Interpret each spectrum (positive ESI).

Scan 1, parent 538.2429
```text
538.2435;100.0 (C22H40N3O10S+ (precursor))
358.2017;24.1
314.1743;14.8
315.1828;14.7 (C19H25NO3+•)
520.2326;6.6 (C22H38N3O9S+ (H2O lost))
478.2227;6.5 (C20H36N3O8S+ (C2H4O2 lost))
477.2142;5.0
386.1966;5.0 (C14H32N3O7S+)
340.1902;4.4
181.0494;3.6 (C9H9O4+)
316.1908;3.4 (C19H26NO3+)
328.1898;2.9
344.1855;2.8
286.1440;2.4
327.1834;2.3 (C14H31O6S+)
421.2256;2.2 (C20H37O7S+)
343.1793;2.2 (C14H31O7S+)
160.0428;2.2 (C6H10NO2S+)
476.2070;2.2 (C20H34N3O8S+ (C2H6O2 lost))
466.2218;2.0 (C19H36N3O8S+ (C3H4O2 lost))
370.2011;1.9 (C14H32N3O6S+)
460.2119;1.5 (C20H34N3O7S+ (C2H6O3 lost))
326.1755;1.5
368.1857;1.5 (C14H30N3O6S+)
312.1941;1.4 (C12H30N3O4S+)
298.1800;1.3
153.0547;1.2 (C8H9O3+)
187.0534;1.2
449.2227;1.1
314.1402;1.0
462.1925;1.0
225.0918;0.6
286.1788;0.6
464.2055;0.6
496.2349;0.6
215.0482;0.5
```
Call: Best ion formula, uncertain: C22H40N3O10S+. Another ion of the same compound would help confirm this. Elutes at 8.9 min.

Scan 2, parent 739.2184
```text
268.1418;100.0 (C14H19N3NaO+)
617.2521;61.0 (C30H38N6NaO5S+)
695.2293;20.4 (C31H40N6NaO7S2+ (CO2 lost))
458.2159;18.8
539.2736;17.2
423.1826;16.2
294.1206;11.3
573.2622;8.6
580.1831;6.8
197.0688;6.7 (C10H10N2NaO+)
468.2003;5.1
70.0654;4.4 (C4H8N+)
346.1199;3.8
372.0997;3.6
106.0652;3.6
318.1204;3.6
302.1298;3.3
651.2385;2.7
277.0924;2.6
739.2173;2.5 (C32H40N6NaO9S2+ (precursor))
501.1598;2.4
502.1985;2.1
349.1644;2.1
363.1435;2.1
421.1484;2.0
536.1957;1.9
328.1083;1.9
160.0424;1.9
114.0373;1.8
546.1777;1.7
128.0472;1.6
499.2416;1.6
255.1123;1.4
231.0741;1.4
173.0693;1.4
```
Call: C32H40N6NaO9S2+; most likely C32H40N6O9S2 as [M+Na]+. No structure assigned. Class: Carboxylic acids and derivatives. Another ion of the same compound would help confirm this. Elutes at 9.0 min.

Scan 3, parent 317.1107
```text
317.1105;100.0 (C14H18N2NaO5+ (precursor))
289.0703;74.4
170.0425;66.4 (C5H9NNaO4+)
205.0497;13.7 (C11H9O4+)
243.0654;11.3 (C14H11O4+ (H7N2NaO lost))
188.0683;10.3 (C9H11NNaO2+)
271.0593;6.7
83.0128;4.8 (C4H3O2+)
299.0546;4.6
299.0993;4.3 (C14H16N2NaO4+ (H2O lost))
152.0318;3.8 (C5H7NNaO3+)
177.0551;3.6 (C10H9O3+)
287.0929;2.9
269.0889;2.1
215.0705;2.0
261.0753;1.9
233.0450;1.9
120.0811;1.7
91.0545;1.6
142.0624;1.5
187.0393;1.1
123.1173;1.1
231.0554;1.0
275.0537;0.9
72.0812;0.9
201.0546;0.9
142.0866;0.9
233.0803;0.9
70.0657;0.8
84.0445;0.8
86.0965;0.8
148.0427;0.8
81.0700;0.8
169.0638;0.8
159.0449;0.8
```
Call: C14H18N2NaO5+; most likely C14H18N2O5 as [M+Na]+. No structure assigned. Class: Carboxylic acids and derivatives. Elutes at 9.0 min.
Structure candidates for C14H18N2O5 [M+Na]+, most likely first: CC(=O)NC(CO)C(=O)NC(Cc1ccccc1)C(=O)O 0.43 | Glutamylphenylalanine, NC(CCC(=O)NC(Cc1ccccc1)C(=O)O)C(=O)O 0.04 | something else 0.53

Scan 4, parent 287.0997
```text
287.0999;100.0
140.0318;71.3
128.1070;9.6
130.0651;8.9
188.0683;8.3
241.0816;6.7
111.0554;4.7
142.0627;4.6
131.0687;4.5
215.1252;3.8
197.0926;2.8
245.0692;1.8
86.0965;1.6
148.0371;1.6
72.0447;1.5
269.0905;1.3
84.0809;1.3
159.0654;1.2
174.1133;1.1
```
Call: By mass alone: 130.0651 C9H8N+, 128.1070 C7H14NO+, 111.0554 C5H7N2O+. Tentative formulas, best first: C8H20N2O7P+, score 0.15. Elutes at 9.1 min.

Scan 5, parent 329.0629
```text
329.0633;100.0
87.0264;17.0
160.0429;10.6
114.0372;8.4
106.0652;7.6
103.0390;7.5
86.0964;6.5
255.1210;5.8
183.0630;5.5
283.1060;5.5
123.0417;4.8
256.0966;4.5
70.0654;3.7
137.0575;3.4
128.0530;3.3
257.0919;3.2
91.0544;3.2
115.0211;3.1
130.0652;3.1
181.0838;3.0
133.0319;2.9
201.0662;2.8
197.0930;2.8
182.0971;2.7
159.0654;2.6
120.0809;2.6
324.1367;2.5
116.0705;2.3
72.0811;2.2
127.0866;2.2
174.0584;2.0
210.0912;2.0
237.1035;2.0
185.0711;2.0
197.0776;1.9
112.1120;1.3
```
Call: By mass alone: 159.0654 C7H11O4+, 127.0866 C6H11N2O+, 120.0809 C8H10N+, 116.0705 C5H10NO2+, 112.1120 C7H14N+, 106.0652 C7H8N+, 103.0390 C4H7O3+, 91.0544 C7H7+, 86.0964 C5H12N+, 72.0811 C4H10N+, 70.0654 C4H8N+. Elutes at 9.1 min.

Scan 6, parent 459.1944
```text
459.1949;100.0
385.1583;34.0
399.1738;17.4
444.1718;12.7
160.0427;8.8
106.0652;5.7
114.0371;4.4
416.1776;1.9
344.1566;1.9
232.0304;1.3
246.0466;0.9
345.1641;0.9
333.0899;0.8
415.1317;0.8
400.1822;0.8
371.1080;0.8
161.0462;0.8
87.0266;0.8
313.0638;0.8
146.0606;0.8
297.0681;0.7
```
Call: Losses from the precursor: C2H4O2 to 399.1738. Tentative formulas, best first: C24H31N2O5S+, score 0.73. If right, neutral C24H30N2O5S, [M+H]+. Assuming C24H31N2O5S+: fragment formulas: 399.1738 C22H27N2O3S+, 385.1583 C21H25N2O3S+, 160.0427 C6H10NO2S+, 114.0371 C5H8NS+, 106.0652 C7H8N+. Elutes at 9.3 min.

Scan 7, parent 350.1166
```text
160.0428;100.0 (C6H10NO2S+)
114.0373;49.5 (C5H8NS+)
106.0652;45.7 (C7H8N+)
87.0264;16.8 (C4H7S+)
333.0900;9.3 (C16H17N2O4S+ (NH3 lost))
201.0660;8.9 (C11H9N2O2+)
118.0652;6.3 (C8H8N+)
173.0711;6.0 (C10H9N2O+)
217.0646;5.7 (C8H13N2O3S+)
70.0655;5.5 (C4H8N+)
146.0600;5.5 (C9H8NO+)
191.0815;5.3 (C10H11N2O2+)
259.0705;4.7 (C13H11N2O4+ (C3H9NS lost))
91.0543;4.7 (C7H7+)
174.0563;3.9
128.0529;3.5
116.0706;2.8
163.0871;2.7
213.0657;2.7
79.0544;2.6
145.0757;2.5
157.0764;2.5
120.0809;2.4
115.0215;2.4
350.1198;2.1 (C16H20N3O4S+ (precursor))
107.0683;2.1
133.0319;1.9
189.0693;1.9
142.0320;1.9
130.0651;1.8
75.0266;1.7
218.0276;1.7
175.0866;1.6
123.0265;1.6
158.0602;1.6
185.0711;1.5
```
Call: [M+H]+ of C16H19N3O4S; probably Ampicillin, CC1(C)SC2C(NC(=O)C(N)c3ccccc3)C(=O)N2C1C(=O)O or a near isomer. Elutes at 9.4 min.
Structure candidates for C16H19N3O4S [M+H]+, most likely first: Ampicillin, CC1(C)SC2C(NC(=O)C(N)c3ccccc3)C(=O)N2C1C(=O)O 0.44 | something else 0.56

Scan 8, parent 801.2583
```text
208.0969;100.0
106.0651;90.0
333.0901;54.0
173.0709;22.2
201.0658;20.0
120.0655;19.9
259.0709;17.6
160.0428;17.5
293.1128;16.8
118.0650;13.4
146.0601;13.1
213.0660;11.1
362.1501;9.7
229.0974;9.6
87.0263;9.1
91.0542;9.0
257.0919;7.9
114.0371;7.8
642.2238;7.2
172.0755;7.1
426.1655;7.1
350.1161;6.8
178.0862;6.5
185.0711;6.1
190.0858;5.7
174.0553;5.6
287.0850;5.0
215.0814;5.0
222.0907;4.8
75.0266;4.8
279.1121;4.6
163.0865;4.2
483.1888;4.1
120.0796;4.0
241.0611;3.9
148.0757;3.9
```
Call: By mass alone: 120.0655 C4H10NO3+, 118.0650 C8H8N+, 106.0651 C7H8N+, 91.0542 C7H7+. Elutes at 9.4 min.

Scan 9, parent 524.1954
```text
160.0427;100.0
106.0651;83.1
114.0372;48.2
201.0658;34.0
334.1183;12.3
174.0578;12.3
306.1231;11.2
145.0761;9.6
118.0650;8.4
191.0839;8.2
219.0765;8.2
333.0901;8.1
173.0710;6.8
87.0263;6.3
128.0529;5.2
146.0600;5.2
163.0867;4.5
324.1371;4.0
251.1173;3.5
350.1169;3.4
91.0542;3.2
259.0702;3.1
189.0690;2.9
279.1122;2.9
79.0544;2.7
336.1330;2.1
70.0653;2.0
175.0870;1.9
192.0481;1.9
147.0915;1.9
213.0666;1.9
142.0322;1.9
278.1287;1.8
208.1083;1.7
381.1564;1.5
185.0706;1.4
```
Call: By mass alone: 145.0761 C9H9N2+, 118.0650 C8H8N+, 106.0651 C7H8N+. Elutes at 9.5 min.

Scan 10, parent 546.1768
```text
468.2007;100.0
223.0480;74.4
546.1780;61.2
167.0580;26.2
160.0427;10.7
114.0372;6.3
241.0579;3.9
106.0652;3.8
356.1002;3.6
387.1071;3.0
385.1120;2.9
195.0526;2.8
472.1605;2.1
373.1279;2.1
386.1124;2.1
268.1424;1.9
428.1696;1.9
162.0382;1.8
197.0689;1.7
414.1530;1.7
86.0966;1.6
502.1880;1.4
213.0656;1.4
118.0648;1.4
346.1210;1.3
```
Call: No confident match or formula. Elutes at 9.6 min.

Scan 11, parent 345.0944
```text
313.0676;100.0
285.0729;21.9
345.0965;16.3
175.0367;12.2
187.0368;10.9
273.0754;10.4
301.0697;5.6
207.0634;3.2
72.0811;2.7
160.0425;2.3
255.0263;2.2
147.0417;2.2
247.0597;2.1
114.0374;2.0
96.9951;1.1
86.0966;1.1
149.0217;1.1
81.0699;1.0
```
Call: Losses from the precursor: CH4O to 313.0676, C2H4O2 to 285.0729. Tentative formulas, best first: C16H18NaO7+, score 0.76. If right, neutral C16H18O7, [M+Na]+. Assuming C16H18NaO7+: fragments: 313.0676 C15H14NaO6+, 285.0729 C14H14NaO5+, 273.0754 C15H13O5+, 187.0368 C9H8NaO3+, 175.0367 C8H8NaO3+. Elutes at 9.7 min.

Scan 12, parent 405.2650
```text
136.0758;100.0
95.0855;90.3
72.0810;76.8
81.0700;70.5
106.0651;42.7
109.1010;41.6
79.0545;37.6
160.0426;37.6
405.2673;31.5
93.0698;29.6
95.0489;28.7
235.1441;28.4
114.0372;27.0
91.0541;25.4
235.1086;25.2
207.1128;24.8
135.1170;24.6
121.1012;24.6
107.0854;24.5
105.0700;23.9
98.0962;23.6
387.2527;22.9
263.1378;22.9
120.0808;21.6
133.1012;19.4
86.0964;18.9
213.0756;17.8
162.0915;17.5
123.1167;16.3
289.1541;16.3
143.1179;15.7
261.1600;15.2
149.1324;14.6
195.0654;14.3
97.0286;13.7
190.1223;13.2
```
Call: Tentative formulas, best first: C25H33N4O+, score 0.61. If right, neutral C25H32N4O, [M+H]+. Assuming C25H33N4O+: peaks explained: 190.1223 C12H16NO+, 162.0915 C10H12NO+, 149.1324 C11H17+, 143.1179 C7H15N2O+, 136.0758 C8H10NO+, 135.1170 C10H15+, 133.1012 C10H13+, 123.1167 C9H15+, 121.1012 C9H13+, 120.0808 C8H10N+, 109.1010 C8H13+, 107.0854 C8H11+, 106.0651 C7H8N+, 105.0700 C8H9+, 98.0962 C6H12N+, 95.0855 C7H11+, 95.0489 C6H7O+, 93.0698 C7H9+, 91.0541 C7H7+, 86.0964 C5H12N+, 81.0700 C6H9+, 79.0545 C6H7+, 72.0810 C4H10N+. Elutes at 9.8 min.

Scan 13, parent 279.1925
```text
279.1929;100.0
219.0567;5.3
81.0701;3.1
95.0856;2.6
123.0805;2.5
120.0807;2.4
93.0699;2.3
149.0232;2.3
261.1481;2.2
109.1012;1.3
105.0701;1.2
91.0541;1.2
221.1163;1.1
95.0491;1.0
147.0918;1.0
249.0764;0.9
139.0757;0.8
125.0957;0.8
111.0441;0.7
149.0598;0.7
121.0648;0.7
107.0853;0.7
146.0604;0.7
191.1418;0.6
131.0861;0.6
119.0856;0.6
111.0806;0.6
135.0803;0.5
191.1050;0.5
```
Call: By mass alone: 111.0806 C7H11O+, 109.1012 C8H13+, 95.0856 C7H11+, 81.0701 C6H9+. Elutes at 9.8 min.

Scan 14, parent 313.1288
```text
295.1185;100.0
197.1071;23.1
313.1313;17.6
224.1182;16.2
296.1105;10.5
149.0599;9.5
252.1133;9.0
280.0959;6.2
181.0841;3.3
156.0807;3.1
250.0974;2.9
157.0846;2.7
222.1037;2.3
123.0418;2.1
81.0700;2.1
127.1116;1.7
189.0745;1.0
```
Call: Losses from the precursor: H2O to 295.1185. Tentative formulas, best first: C16H17N4O3+, score 0.79. If right, neutral C16H16N4O3, [M+H]+. Assuming C16H17N4O3+: peaks explained: 295.1185 C16H15N4O2+, 252.1133 C15H14N3O+, 224.1182 C14H14N3+, 197.1071 C13H13N2+, 149.0599 C9H9O2+. Elutes at 9.9 min.

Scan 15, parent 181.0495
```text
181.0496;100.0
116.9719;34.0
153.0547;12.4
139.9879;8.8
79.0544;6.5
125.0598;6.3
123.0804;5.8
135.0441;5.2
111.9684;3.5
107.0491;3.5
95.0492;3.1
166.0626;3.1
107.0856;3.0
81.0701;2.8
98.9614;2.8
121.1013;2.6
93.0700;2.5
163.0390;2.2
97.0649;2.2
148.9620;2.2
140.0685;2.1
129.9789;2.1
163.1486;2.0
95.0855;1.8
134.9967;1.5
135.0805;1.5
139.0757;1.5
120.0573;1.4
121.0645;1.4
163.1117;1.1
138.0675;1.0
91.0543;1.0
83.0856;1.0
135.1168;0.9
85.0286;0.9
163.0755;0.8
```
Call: Composition C9H9O4+; not identified further. Elutes at 9.9 min.

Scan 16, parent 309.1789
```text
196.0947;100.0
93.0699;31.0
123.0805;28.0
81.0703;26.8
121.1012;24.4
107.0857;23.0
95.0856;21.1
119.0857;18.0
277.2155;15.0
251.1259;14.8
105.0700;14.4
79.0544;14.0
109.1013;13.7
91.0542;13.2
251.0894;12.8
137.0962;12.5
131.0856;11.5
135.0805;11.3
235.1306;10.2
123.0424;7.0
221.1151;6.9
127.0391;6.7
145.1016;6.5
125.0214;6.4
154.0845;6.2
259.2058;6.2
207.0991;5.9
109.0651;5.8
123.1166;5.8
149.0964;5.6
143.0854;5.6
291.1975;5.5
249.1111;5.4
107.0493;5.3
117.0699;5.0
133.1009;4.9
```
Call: By mass alone: 143.0854 C11H11+, 137.0962 C9H13O+, 127.0391 C6H7O3+, 123.1166 C9H15+, 123.0805 C8H11O+, 121.1012 C9H13+, 109.1013 C8H13+, 109.0651 C7H9O+, 107.0857 C8H11+, 107.0493 C7H7O+, 105.0700 C8H9+, 95.0856 C7H11+, 93.0699 C7H9+, 91.0542 C7H7+, 81.0703 C6H9+, 79.0544 C6H7+. Elutes at 10.0 min.

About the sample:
Organism or sample type: Ampelomyces
Mass spectrometer: Q Exactive
Time: 1 month
Extract: methanol-water (1:1)
Method: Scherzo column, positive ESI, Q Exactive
Material: fungal Filtrate
Data set: Tomato Endophyte Positive Mode
Tags: Tomato, Endophyte
